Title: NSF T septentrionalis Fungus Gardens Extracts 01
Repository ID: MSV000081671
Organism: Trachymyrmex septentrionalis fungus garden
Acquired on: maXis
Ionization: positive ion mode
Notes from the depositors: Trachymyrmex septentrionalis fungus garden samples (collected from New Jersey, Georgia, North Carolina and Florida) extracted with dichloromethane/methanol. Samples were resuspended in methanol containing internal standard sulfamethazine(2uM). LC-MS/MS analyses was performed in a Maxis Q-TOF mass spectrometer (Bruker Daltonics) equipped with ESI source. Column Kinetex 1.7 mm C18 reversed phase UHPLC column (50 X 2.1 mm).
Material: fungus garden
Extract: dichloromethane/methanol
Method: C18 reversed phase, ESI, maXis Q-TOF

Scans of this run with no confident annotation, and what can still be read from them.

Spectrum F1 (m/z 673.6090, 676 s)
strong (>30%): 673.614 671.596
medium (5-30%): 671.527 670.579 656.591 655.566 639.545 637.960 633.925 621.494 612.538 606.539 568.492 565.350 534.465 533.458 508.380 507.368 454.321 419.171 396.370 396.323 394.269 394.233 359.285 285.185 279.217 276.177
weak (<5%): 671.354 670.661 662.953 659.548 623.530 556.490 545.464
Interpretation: Candidate ion formulas, none certain: C39H81N2O6+ (score 0.08, explains 29%).

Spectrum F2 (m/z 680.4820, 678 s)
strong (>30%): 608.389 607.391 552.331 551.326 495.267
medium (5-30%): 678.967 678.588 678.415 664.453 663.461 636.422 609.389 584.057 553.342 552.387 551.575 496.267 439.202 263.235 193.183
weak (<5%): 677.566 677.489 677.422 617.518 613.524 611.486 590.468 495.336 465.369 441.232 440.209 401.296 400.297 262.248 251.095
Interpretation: [M+NH4]+ of C42H63O4P, probably Tris(2,4-di-tert-butylphenyl)phosphate, CC(C)(C)c1ccc(OP(=O)(Oc2ccc(C(C)(C)C)cc2C(C)(C)C)Oc2ccc(C(C)(C)C)cc2C(C)(C)C)c(C(C)(C)C)c1. Class: Organic phosphoric acids and derivatives.
Chance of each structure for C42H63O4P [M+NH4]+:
- Tris(2,4-di-tert-butylphenyl)phosphate, CC(C)(C)c1ccc(OP(=O)(Oc2ccc(C(C)(C)C)cc2C(C)(C)C)Oc2ccc(C(C)(C)C)cc2C(C)(C)C)c(C(C)(C)C)c1, p=77%
- not listed, p=23%
Peak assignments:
- 439.202 C26H32O4P+
- 495.267 C30H40O4P+
- 551.326 C34H48O4P+
- 553.342 C34H50O4P+
- 607.391 C38H56O4P+

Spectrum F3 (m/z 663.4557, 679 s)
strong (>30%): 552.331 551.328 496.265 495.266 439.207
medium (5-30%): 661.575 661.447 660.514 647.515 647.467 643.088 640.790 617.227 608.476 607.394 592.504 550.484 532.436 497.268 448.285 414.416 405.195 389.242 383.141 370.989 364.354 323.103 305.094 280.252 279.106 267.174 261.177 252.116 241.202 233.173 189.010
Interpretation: Tentative composition C42H64O4P+.

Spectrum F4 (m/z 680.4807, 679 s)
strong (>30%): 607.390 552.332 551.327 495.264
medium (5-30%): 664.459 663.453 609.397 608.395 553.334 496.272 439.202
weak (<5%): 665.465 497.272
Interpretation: [M+NH4]+ of C42H63O4P, probably Tris(2,4-di-tert-butylphenyl)phosphate, CC(C)(C)c1ccc(OP(=O)(Oc2ccc(C(C)(C)C)cc2C(C)(C)C)Oc2ccc(C(C)(C)C)cc2C(C)(C)C)c(C(C)(C)C)c1.
Chance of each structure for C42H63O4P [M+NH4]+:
- Tris(2,4-di-tert-butylphenyl)phosphate, CC(C)(C)c1ccc(OP(=O)(Oc2ccc(C(C)(C)C)cc2C(C)(C)C)Oc2ccc(C(C)(C)C)cc2C(C)(C)C)c(C(C)(C)C)c1, p=80%
- not listed, p=20%
Peak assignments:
- 439.202 C26H32O4P+
- 495.264 C30H40O4P+
- 496.272 C30H41O4P+•
- 551.327 C34H48O4P+
- 607.390 C38H56O4P+
- 663.453 C42H64O4P+

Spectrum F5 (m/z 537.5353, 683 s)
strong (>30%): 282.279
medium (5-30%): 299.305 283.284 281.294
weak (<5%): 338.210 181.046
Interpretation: Tentatively N-[2-(hexadecanoylamino)ethyl]hexadecanamide, CCCCCCCCCCCCCCCC(=O)NCCNC(=O)CCCCCCCCCCCCCCC or a related isomer (C34H68N2O2, [M+H]+). Class: Fatty Acyls.
Chance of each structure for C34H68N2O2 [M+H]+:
- N-[2-(hexadecanoylamino)ethyl]hexadecanamide, CCCCCCCCCCCCCCCC(=O)NCCNC(=O)CCCCCCCCCCCCCCC, p=67%
- not listed, p=33%
Peak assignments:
- 281.294 C18H37N2+
- 282.279 C18H36NO+
- 299.305 C18H39N2O+

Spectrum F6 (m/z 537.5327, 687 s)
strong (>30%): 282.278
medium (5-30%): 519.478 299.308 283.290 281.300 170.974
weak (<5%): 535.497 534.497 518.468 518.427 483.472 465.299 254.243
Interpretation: Tentatively N-[2-(hexadecanoylamino)ethyl]hexadecanamide, CCCCCCCCCCCCCCCC(=O)NCCNC(=O)CCCCCCCCCCCCCCC or a related isomer (C34H68N2O2, [M+H]+). A better scan would help confirm this.
Chance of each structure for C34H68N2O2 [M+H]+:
- N-[2-(hexadecanoylamino)ethyl]hexadecanamide, CCCCCCCCCCCCCCCC(=O)NCCNC(=O)CCCCCCCCCCCCCCC, p=51%
- not listed, p=49%
Peak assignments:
- 282.278 C18H36NO+

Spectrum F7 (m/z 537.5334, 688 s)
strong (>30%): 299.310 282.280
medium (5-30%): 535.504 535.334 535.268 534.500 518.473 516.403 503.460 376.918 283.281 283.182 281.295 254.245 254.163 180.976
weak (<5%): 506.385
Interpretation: The ion is C34H69N2O2+. A better scan would help confirm this.

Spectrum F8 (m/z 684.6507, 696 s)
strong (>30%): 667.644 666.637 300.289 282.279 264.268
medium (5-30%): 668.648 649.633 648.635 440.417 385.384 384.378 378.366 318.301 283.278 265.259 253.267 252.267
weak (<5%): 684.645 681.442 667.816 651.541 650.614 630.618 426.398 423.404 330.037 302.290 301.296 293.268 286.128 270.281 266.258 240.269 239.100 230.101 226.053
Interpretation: Likely formula C42H85NO5 ([M+H]+, ion C42H86NO5+).
Peak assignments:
- 252.267 C17H34N+
- 264.268 C18H34N+
- 282.279 C18H36NO+
- 300.289 C18H38NO2+
- 318.301 C18H40NO3+
- 630.618 C42H80NO2+
- 666.637 C42H84NO4+
- 684.645 C42H86NO5+ precursor

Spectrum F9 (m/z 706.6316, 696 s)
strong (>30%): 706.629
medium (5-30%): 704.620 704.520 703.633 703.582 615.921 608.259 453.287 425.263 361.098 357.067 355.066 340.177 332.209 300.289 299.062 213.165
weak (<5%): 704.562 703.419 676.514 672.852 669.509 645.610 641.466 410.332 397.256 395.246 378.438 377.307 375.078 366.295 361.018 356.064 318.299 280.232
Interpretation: The ion is C42H85NNaO5+. Another ion of the same compound would help confirm this.

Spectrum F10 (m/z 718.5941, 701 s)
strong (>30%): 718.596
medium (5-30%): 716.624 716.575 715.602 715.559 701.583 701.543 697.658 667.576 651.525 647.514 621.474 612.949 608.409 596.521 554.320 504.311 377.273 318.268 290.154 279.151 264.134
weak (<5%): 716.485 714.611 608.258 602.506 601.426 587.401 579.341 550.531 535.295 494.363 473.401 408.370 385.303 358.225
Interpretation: Tentative composition C42H81NNaO6+. Another ion of the same compound would help confirm this.

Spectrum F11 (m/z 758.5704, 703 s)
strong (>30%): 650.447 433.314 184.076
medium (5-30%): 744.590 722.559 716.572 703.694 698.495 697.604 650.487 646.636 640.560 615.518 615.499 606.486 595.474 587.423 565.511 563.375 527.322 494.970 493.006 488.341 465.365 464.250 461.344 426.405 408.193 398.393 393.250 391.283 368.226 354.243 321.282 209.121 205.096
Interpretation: Likely the lipid PC 34:2 (C42H80NO8P, [M+H]+).

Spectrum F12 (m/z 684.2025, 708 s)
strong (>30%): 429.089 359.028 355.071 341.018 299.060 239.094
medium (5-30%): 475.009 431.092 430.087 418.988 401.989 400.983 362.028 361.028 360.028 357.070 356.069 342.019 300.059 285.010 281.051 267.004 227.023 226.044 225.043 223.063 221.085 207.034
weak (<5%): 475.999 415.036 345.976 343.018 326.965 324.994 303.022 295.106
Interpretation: Likely siloxane background ion.

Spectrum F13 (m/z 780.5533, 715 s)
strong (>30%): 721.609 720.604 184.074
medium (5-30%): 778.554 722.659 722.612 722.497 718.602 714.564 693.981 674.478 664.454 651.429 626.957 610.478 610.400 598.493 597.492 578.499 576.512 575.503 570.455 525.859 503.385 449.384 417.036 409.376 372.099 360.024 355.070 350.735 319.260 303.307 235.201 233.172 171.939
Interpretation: Tentative composition C44H79NO8P+. Some main peaks are unassigned, so the spectrum may be mixed.

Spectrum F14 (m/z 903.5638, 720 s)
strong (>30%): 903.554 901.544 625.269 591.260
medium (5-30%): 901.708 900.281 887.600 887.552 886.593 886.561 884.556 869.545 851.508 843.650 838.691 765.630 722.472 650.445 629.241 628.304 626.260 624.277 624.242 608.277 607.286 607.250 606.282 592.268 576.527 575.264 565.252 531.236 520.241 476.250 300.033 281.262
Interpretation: Tentative composition C55H75N4O7+. A better scan would help confirm this.

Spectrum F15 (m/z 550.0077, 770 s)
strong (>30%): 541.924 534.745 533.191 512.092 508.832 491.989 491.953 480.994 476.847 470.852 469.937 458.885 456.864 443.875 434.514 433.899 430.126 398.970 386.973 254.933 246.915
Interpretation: Likely inorganic or metal-containing ion.

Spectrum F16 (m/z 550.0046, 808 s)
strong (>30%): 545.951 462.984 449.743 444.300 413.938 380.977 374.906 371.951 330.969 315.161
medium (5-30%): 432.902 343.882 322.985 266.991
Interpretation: Likely inorganic or metal-containing ion.
